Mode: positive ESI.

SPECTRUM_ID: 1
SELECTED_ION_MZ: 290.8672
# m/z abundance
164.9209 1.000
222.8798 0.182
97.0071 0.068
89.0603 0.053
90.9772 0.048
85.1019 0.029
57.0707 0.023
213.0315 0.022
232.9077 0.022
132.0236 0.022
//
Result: Likely inorganic or metal-containing ion. Estimated probability 0.80. It comes off at 34.8 min. CE 27.5.

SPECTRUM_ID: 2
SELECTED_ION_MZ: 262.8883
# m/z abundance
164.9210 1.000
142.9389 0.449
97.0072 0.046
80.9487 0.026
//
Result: Likely inorganic or metal-containing ion. Estimated probability 0.80. It comes off at 34.9 min. CE 27.5.

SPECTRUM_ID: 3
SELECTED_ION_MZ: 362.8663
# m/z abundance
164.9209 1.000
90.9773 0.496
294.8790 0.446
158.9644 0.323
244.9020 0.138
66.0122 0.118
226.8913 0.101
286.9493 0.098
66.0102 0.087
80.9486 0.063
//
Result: Likely inorganic or metal-containing ion. Estimated probability 0.80. The spectrum may be mixed. It comes off at 34.8 min. CE 27.5.

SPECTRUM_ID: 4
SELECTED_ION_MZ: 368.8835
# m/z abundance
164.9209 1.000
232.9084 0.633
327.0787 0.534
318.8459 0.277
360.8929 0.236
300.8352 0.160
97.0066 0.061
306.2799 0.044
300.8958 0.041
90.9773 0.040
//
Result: Likely inorganic or metal-containing ion. Estimated probability 0.80. The spectrum may be mixed. It comes off at 34.8 min. CE 27.5.

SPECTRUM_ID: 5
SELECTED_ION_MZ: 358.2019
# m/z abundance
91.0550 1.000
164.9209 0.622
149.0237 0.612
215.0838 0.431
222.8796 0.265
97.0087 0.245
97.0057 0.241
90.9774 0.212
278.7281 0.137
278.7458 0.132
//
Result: Tentative composition C21H28NO4+. A better scan would help confirm this. Much of the strong signal is not assigned to this ion. It comes off at 35.0 min. CE 27.5.

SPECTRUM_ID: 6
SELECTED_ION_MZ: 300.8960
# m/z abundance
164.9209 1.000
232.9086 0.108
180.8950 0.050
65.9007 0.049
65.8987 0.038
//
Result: Likely inorganic or metal-containing ion. Estimated probability 0.80. It comes off at 34.9 min. CE 27.5.

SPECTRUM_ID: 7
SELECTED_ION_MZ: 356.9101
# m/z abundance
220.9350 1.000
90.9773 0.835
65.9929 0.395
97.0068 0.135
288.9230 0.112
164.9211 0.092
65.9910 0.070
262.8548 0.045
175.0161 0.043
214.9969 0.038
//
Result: Likely inorganic or metal-containing ion. A better scan would help confirm this. Estimated probability 0.78. It comes off at 34.8 min. CE 27.5.

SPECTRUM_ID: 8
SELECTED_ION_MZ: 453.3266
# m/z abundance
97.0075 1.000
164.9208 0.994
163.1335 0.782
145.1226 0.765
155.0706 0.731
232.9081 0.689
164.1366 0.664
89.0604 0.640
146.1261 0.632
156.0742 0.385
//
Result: Tentative composition C22H46NO8+. What was isolated is the M+1 isotope of that ion. It comes off at 34.9 min. CE 27.5.

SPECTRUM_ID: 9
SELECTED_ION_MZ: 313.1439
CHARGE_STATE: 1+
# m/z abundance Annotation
91.0549 1.000 C7H7+
149.0237 0.301 C8H5O3+
159.0209 0.056
164.9210 0.055
209.0814 0.050 C11H13O4+
191.0707 0.040
215.0836 0.038
97.0087 0.026
59.0500 0.022
97.0058 0.021
//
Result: [M+H]+ of C19H20O4; probably Benzyl butyl phthalate, CCCCOC(=O)c1ccccc1C(=O)OCc1ccccc1 or a near isomer. Class: Benzene and substituted derivatives. Estimated probability 0.83. It comes off at 35.0 min. CE 27.5.
Candidates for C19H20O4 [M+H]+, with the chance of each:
Benzyl butyl phthalate, CCCCOC(=O)c1ccccc1C(=O)OCc1ccccc1 83%
none of these 17%

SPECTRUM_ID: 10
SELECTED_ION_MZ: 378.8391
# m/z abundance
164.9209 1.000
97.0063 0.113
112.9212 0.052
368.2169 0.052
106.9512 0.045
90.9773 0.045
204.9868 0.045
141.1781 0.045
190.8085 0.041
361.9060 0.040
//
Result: Likely inorganic or metal-containing ion. A better scan would help confirm this. Estimated probability 0.78. It comes off at 34.8 min. CE 27.5.

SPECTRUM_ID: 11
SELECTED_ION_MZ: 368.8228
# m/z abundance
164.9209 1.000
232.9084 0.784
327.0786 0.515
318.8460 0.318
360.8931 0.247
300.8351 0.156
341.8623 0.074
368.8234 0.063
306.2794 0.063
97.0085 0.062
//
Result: Likely inorganic or metal-containing ion. Estimated probability 0.80. The spectrum may be mixed. It comes off at 34.8 min. CE 27.5.

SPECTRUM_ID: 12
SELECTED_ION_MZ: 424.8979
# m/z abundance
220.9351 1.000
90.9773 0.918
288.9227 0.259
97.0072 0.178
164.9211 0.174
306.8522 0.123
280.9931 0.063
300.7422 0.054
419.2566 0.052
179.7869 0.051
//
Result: Likely inorganic or metal-containing ion. A better scan would help confirm this. Estimated probability 0.78. It comes off at 34.8 min. CE 27.5.

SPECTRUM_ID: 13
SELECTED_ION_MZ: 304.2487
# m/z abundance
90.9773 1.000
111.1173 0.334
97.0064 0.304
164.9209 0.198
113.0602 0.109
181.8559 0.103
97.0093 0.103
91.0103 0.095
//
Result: Composition C16H34NO4+; not identified further. A better scan would help confirm this. Much of the strong signal is not assigned to this ion. The spectrum may be mixed. It comes off at 34.9 min. CE 27.5.

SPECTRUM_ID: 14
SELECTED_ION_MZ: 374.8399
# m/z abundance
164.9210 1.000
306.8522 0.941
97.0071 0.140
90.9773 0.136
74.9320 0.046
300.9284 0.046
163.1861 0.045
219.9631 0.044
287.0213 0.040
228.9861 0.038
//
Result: Likely inorganic or metal-containing ion. Estimated probability 0.80. It comes off at 34.8 min. CE 27.5.

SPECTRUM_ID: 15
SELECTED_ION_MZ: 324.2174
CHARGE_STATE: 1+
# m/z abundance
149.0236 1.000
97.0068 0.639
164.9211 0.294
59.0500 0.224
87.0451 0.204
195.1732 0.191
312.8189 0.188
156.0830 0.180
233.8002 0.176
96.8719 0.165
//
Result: Tentative composition C18H30NO4+. Much of the strong signal is not assigned to this ion. It comes off at 34.9 min. CE 27.5.

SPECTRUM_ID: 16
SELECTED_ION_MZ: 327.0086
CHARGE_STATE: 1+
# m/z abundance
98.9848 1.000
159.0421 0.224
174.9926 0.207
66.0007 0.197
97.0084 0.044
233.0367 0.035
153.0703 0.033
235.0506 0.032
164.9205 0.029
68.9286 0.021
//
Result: Tentative composition C9H19Cl3O4P+. It comes off at 35.0 min. CE 27.5.

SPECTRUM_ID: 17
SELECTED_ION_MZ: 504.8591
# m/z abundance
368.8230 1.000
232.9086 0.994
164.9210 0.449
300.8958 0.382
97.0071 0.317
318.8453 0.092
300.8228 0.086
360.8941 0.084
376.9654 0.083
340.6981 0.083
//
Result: Likely inorganic or metal-containing ion. Estimated probability 0.80. The spectrum may be mixed. It comes off at 34.9 min. CE 27.5.

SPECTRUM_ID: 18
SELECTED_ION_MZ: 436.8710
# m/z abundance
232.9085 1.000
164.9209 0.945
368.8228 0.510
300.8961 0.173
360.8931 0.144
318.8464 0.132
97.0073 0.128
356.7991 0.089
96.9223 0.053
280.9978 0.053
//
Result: Likely inorganic or metal-containing ion. Estimated probability 0.80. It comes off at 34.9 min. CE 27.5.

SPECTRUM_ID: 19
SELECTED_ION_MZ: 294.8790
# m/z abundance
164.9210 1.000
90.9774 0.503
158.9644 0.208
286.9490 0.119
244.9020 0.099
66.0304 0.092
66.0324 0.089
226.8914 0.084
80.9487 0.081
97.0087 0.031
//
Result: Likely inorganic or metal-containing ion. Estimated probability 0.80. The spectrum may be mixed. It comes off at 34.9 min. CE 27.5.

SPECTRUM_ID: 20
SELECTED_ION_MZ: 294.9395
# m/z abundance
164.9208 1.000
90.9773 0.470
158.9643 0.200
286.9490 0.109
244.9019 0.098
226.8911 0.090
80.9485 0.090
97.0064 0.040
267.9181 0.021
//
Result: Likely inorganic or metal-containing ion. A better scan would help confirm this. Estimated probability 0.78. The spectrum may be mixed. It comes off at 34.8 min. CE 27.5.

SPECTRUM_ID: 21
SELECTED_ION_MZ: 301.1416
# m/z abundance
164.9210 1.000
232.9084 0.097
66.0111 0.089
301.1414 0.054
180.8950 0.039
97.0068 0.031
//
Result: Composition C16H22NaO4+; not identified further. Another ion of the same compound would help confirm this. Much of the strong signal is not assigned to this ion. The spectrum may be mixed. It comes off at 34.8 min. CE 27.5.

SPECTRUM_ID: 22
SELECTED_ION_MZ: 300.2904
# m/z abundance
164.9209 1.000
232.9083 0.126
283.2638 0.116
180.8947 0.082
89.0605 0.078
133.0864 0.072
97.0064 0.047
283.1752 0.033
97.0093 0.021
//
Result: Tentative composition C18H38NO2+. Much of the strong signal is not assigned to this ion. The spectrum may be mixed. It comes off at 34.8 min. CE 27.5.

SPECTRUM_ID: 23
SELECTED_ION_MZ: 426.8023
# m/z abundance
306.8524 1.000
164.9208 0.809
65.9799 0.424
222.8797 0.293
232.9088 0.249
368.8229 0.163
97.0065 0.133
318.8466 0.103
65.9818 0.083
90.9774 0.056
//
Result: Likely inorganic or metal-containing ion. Estimated probability 0.80. The spectrum may be mixed. It comes off at 35.0 min. CE 27.5.

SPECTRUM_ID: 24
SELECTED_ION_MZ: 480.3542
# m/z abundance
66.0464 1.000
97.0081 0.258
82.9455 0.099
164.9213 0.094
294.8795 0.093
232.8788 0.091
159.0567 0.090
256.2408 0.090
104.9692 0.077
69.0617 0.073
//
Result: Tentative formulas, best first: C24H50NO8+ 0.24. It comes off at 34.9 min. CE 27.5.

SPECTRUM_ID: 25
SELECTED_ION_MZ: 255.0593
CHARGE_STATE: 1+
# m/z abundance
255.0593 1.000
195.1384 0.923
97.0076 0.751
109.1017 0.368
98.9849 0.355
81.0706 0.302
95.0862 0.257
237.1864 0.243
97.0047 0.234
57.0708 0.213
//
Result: Unassigned. It comes off at 34.9 min. CE 27.5.

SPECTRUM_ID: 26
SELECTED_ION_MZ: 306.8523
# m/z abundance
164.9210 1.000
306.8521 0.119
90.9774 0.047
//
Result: Likely inorganic or metal-containing ion. Estimated probability 0.80. It comes off at 34.8 min. CE 27.5.

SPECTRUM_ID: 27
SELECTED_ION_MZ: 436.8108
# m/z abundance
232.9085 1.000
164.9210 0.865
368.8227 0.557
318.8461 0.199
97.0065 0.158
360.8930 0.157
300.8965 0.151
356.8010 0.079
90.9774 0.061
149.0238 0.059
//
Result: Likely inorganic or metal-containing ion. Estimated probability 0.80. The spectrum may be mixed. It comes off at 34.8 min. CE 27.5.

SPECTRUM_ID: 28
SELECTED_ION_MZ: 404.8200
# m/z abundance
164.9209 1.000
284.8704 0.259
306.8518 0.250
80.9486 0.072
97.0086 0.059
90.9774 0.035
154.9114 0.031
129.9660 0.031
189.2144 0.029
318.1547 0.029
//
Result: Likely inorganic or metal-containing ion. Estimated probability 0.80. It comes off at 34.9 min. CE 27.5.

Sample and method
Sample origin: Homo sapiens
Mass spectrometer: Thermo Q Exactive Orbitrap
Preparation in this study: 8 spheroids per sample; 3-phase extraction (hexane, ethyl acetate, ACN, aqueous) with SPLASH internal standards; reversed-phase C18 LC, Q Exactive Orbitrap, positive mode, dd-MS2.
This injection: extract: ACN phase; method: ACN phase; reversed phase C18; positive mode; material: Adipocyte spheroids; strain: TERT-hWA; treatment: adipogenic differentiation cocktail; time: day 19
Dataset: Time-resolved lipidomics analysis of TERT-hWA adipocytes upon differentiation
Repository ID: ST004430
